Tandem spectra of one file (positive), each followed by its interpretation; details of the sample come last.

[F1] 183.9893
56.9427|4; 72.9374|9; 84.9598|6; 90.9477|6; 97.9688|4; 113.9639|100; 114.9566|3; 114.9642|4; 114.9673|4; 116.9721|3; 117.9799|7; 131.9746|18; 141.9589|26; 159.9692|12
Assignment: Likely inorganic or metal-containing ion. (p = 0.80). Retention time: 12 s.

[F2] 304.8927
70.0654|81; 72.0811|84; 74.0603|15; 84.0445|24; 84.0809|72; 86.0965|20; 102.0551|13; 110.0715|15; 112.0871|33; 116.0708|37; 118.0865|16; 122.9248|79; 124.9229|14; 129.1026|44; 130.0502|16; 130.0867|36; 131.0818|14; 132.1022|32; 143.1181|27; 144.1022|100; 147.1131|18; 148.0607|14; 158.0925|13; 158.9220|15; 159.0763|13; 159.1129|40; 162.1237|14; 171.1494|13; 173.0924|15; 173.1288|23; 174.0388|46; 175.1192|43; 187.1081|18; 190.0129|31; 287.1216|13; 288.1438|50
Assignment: Likely inorganic or metal-containing ion. This scan alone may not settle the call. (p = 0.78). Retention time: 15 s.

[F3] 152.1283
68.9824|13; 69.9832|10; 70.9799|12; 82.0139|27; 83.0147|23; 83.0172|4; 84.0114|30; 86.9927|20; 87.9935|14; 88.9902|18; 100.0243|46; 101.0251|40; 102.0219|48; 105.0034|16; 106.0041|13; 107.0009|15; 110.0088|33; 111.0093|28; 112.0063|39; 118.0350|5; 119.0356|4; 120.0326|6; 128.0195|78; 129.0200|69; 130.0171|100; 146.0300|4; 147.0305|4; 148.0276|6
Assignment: The ion is C6H18NO3+. This scan alone may not settle the call. Some main peaks are unassigned, so the spectrum may be mixed. Retention time: 12 s.

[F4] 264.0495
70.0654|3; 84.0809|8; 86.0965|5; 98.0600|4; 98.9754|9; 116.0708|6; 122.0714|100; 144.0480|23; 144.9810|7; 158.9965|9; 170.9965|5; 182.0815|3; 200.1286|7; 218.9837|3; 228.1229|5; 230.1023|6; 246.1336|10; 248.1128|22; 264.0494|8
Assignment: No confident match or formula. Retention time: 16 s.

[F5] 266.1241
56.0499|4 "C3H6N+"; 69.0338|5 "C4H5O+"; 70.0654|5 "C4H8N+"; 72.0810|7 "C4H10N+"; 74.0602|4; 84.0445|4; 84.0809|14 "C5H10N+"; 85.0285|3; 86.0601|11 "C4H8NO+"; 87.0441|11 "C4H7O2+"; 97.0284|6 "C5H5O2+"; 98.0601|15 "C5H8NO+"; 99.0441|5 "C5H7O2+"; 104.0706|8 "C4H10NO2+"; 116.0708|15 "C5H10NO2+"; 122.0715|85; 123.0748|16; 128.0709|5 "C6H10NO2+"; 130.0866|20 "C6H12NO2+"; 136.0621|12; 138.0553|4; 144.0480|18; 144.0659|4; 145.0514|4; 152.0568|11; 169.0947|4; 182.0816|16 "C9H12NO3+ (loss of CH8O4)"; 190.0867|5; 194.0817|5 "C10H12NO3+ (loss of H8O4)"; 204.0869|5 "C8H14NO5+ (loss of C2H6O2)"; 212.0920|6 "C10H14NO4+ (loss of 3 H2O)"; 222.0011|6; 230.1024|28 "C10H16NO5+ (loss of 2 H2O)"; 248.1129|100 "C10H18NO6+ (loss of H2O)"; 249.1161|12; 266.1237|26 "C10H20NO7+ (precursor)"
Assignment: [M+H]+ of C10H19NO7; a weak lead is 1-[(3-carboxypropyl)amino]-1-deoxy-fructofuranose, O=C(O)CCCNCC1(O)OC(CO)C(O)C1O or something close to it. Likely class: Carboxylic acids and derivatives. (p = 0.51). Retention time: 18 s.
Chance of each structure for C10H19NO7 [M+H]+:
  1-[(3-carboxypropyl)amino]-1-deoxy-fructofuranose, O=C(O)CCCNCC1(O)OC(CO)C(O)C1O: 37%
  O=C(O)CCCNCC1(O)OCC(O)C(O)C1O: 3%
  other: 60%

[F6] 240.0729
136.0761|3; 140.0346|11 "C6H6NO3+"; 152.0568|100 "C5H6N5O+ (loss of C3H4O3)"; 153.0601|6; 164.0566|5 "C6H6N5O+ (loss of C2H4O3)"; 224.0905|4; 240.0729|11 "C8H10N5O4+ (precursor)"
Assignment: Tentatively 9-Carboxymethoxymethylguanine, Nc1nc2c(ncn2COCC(=O)O)c(=O)[nH]1 (C8H9N5O4, [M+H]+). Likely class: Imidazopyrimidines. (p = 0.67). Retention time: 23 s.
Chance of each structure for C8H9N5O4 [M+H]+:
  9-Carboxymethoxymethylguanine, Nc1nc2c(ncn2COCC(=O)O)c(=O)[nH]1: 67%
  other: 33%

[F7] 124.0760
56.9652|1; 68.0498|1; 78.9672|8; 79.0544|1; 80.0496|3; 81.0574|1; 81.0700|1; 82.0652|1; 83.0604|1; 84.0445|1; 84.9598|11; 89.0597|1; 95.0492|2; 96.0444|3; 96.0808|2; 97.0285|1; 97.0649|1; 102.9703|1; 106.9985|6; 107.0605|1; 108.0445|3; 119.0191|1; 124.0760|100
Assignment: The ion is C7H10NO+. This scan alone may not settle the call. Retention time: 22 s.

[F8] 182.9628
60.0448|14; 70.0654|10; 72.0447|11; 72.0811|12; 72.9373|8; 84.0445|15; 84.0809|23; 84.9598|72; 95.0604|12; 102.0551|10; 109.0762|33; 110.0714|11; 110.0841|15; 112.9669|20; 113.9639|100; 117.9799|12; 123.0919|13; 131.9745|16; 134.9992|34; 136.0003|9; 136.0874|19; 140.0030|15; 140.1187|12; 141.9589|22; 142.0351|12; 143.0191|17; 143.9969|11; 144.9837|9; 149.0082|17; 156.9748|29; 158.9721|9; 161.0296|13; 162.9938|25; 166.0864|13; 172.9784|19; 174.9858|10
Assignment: No annotation. Retention time: 13 s.

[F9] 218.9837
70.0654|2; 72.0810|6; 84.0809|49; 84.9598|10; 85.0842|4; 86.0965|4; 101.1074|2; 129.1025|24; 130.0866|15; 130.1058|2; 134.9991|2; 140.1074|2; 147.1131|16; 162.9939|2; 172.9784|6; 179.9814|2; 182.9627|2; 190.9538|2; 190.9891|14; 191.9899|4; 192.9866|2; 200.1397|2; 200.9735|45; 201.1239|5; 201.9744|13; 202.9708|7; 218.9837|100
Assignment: Tentative composition C7H4N2NaO3S+. The call may need more than this one scan. Retention time: 13 s.

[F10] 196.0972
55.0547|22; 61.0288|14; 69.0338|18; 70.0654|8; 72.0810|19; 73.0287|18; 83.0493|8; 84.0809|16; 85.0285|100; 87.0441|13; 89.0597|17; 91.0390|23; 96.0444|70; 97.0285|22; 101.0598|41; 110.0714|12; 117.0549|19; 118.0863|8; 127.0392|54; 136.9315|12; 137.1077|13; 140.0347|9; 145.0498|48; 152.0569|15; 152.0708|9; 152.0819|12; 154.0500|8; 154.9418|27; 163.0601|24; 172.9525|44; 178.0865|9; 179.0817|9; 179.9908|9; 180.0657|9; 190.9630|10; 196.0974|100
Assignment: Tentative formulas, best first: C10H14NO3+, score 0.81. If right, neutral C10H13NO3, [M+H]+. Assuming C10H14NO3+: fragment formulas: 180.0657 C9H10NO3+, 178.0865 C10H12NO2+, 154.0500 C7H8NO3+, 152.0708 C8H10NO2+, 140.0347 C6H6NO3+, 127.0392 C6H7O3+, 117.0549 C5H9O3+, 101.0598 C5H9O2+, 97.0285 C5H5O2+, 96.0444 C5H6NO+, 91.0390 C3H7O3+, 89.0597 C4H9O2+, 87.0441 C4H7O2+, 85.0285 C4H5O2+, 84.0809 C5H10N+, 83.0493 C5H7O+, 73.0287 C3H5O2+, 72.0810 C4H10N+, 70.0654 C4H8N+, 69.0338 C4H5O+, 61.0288 C2H5O2+, 55.0547 C4H7+. Retention time: 18 s.

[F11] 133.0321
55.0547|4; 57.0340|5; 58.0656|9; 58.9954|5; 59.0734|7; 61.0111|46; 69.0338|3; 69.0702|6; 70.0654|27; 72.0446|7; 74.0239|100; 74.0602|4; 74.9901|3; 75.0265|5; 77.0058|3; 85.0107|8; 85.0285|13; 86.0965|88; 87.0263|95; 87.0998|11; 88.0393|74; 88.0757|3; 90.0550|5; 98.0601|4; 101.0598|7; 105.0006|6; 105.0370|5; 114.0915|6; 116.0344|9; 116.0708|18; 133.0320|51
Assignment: Precursor loses CH2O2 to 87.0263, CH4S to 85.0285. Small ions: 101.0598 C5H9O2+, 85.0285 C4H5O2+, 72.0446 C3H6NO+, 69.0702 C5H9+. Retention time: 19 s.

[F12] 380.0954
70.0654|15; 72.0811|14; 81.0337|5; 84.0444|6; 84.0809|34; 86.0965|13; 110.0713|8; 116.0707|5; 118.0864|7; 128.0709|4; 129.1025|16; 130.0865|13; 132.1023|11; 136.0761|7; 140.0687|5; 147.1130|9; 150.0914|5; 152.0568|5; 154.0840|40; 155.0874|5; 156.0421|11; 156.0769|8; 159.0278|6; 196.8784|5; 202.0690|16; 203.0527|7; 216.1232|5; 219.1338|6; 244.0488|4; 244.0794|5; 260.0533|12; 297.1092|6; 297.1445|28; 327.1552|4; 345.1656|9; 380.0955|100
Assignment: Small ions: 156.0769 C6H10N3O2+, 150.0914 C9H12NO+, 147.1130 C6H15N2O2+, 136.0761 C8H10NO+, 132.1023 C6H14NO2+, 130.0865 C6H12NO2+, 129.1025 C6H13N2O+, 128.0709 C6H10NO2+, 118.0864 C5H12NO2+, 116.0707 C5H10NO2+, 110.0713 C5H8N3+, 86.0965 C5H12N+, 84.0809 C5H10N+, 84.0444 C4H6NO+, 81.0337 C5H5O+, 72.0811 C4H10N+, 70.0654 C4H8N+. Commonly read as 136.0761 (tyrosine immonium), 110.0713 (histidine immonium), 86.0965 (leucine or isoleucine immonium), though other structures fit. Retention time: 15 s.

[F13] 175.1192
55.0547|4 "C4H7+"; 58.0656|4; 60.0448|8 "C2H6NO+"; 60.0560|24; 70.0654|100 "C4H8N+"; 71.0687|4; 72.0810|32 "C4H10N+"; 74.0602|6 "C3H8NO+"; 82.0652|3; 84.0445|5 "C4H6NO+ (loss of C2H9N3O)"; 84.0808|9 "C5H10N+ (loss of CH5N3O2)"; 86.0601|7 "C4H8NO+ (loss of C2H7N3O)"; 87.0441|18 "C4H7O2+ (loss of C2H8N4)"; 90.0549|5 "C3H8NO2+ (loss of C3H7N3)"; 98.0601|20 "C5H8NO+ (loss of CH7N3O)"; 100.0757|11 "C5H10NO+ (loss of CH5N3O)"; 101.0598|9; 112.0758|13; 112.1122|5; 113.0710|67 "C5H9N2O+ (loss of CH6N2O)"; 114.0551|12 "C5H8NO2+ (loss of CH7N3)"; 115.0867|42 "C5H11N2O+ (loss of CH4N2O)"; 116.0707|58 "C5H10NO2+ (piece *CCCC(N)C(=O)O)"; 118.0863|6 "C5H12NO2+ (piece *CCCC(N)C(=O)O)"; 128.0708|14; 129.1024|8; 130.0866|11; 130.0977|10 "C5H12N3O+ (loss of CH3NO)"; 140.0709|8; 140.1073|12; 149.0122|5; 158.0812|13; 158.0921|7 "C6H12N3O2+ (loss of NH3)"; 158.1175|6; 159.0764|99; 175.1191|28 "C6H15N4O2+ (precursor)"
Assignment: Likely Arginine, NC(N)=NCCCC(N)C(=O)O (C6H14N4O2, [M+H]+). Likely class: Carboxylic acids and derivatives. (p = 0.87). Retention time: 15 s.
Chance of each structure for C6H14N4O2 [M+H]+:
  Arginine, NC(N)=NCCCC(N)C(=O)O: 87%
  other: 13%

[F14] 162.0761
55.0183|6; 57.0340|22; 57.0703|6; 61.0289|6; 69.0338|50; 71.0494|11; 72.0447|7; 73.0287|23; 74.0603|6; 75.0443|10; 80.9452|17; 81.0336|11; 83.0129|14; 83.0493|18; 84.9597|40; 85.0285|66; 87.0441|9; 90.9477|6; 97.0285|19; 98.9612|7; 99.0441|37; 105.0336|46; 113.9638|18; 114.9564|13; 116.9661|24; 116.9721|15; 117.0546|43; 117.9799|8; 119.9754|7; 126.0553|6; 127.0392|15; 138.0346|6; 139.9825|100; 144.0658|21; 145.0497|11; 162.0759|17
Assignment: Precursor loses NH3 to 145.0497, H2O to 144.0658, H2O + NH3 to 127.0392, CH3NO to 117.0546. Small ions: 145.0497 C6H9O4+, 144.0658 C6H10NO3+, 117.0546 C5H9O3+, 99.0441 C5H7O2+, 87.0441 C4H7O2+, 85.0285 C4H5O2+, 83.0493 C5H7O+, 75.0443 C3H7O2+, 74.0603 C3H8NO+, 73.0287 C3H5O2+, 72.0447 C3H6NO+, 71.0494 C4H7O+, 69.0338 C4H5O+, 61.0289 C2H5O2+, 57.0703 C4H9+, 57.0340 C3H5O+, 55.0183 C3H3O+. Retention time: 11 s.

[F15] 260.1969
72.0811|8 "C4H10N+"; 84.0809|100 "C5H10N+"; 85.0842|5; 86.0965|51 "C5H12N+"; 101.1074|4; 129.1025|23 "C6H13N2O+"; 130.0502|13 "C5H8NO3+"; 130.0866|9 "C6H12NO2+"; 143.1182|8 "C7H15N2O+"; 147.0767|20 "C5H11N2O3+"; 147.1131|14 "C6H15N2O2+"; 148.0607|4; 243.1703|12 "C12H23N2O3+ (loss of NH3)"; 260.1969|22 "C12H26N3O3+ (precursor)"
Assignment: [M+H]+ of C12H25N3O3; probably H-Lys-Leu-OH, CC(C)CC(NC(=O)C(N)CCCCN)C(=O)O or a near isomer. Likely class: Carboxylic acids and derivatives. (p = 0.74). Retention time: 21 s.
Chance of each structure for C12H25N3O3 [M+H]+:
  Lysyl-Isoleucine, CCC(C)C(NC(=O)C(N)CCCCN)C(=O)O: 9%
  isoleucyl-lysine, CCC(C)C(N)C(=O)NC(CCCCN)C(=O)O: 5%
  H-Lys-Leu-OH, CC(C)CC(NC(=O)C(N)CCCCN)C(=O)O: 5%
  6-amino-2-(2-aminohexanoylamino)hexanoic acid, CCCCC(N)C(=O)NC(CCCCN)C(=O)O: 3%
  other: 78%

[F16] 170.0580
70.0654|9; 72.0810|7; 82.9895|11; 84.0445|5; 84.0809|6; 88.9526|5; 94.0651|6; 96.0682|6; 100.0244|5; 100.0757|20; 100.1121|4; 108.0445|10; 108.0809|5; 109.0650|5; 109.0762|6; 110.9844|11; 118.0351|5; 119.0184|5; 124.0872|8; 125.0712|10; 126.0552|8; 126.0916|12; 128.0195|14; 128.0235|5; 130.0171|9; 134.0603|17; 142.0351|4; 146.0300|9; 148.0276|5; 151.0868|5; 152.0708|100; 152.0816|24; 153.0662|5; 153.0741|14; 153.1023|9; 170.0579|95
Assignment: Tentative composition C6H13KNO2+. This ion alone may not settle the call. Retention time: 16 s.

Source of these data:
Species: Homo sapiens
Instrument: Q Exactive
Study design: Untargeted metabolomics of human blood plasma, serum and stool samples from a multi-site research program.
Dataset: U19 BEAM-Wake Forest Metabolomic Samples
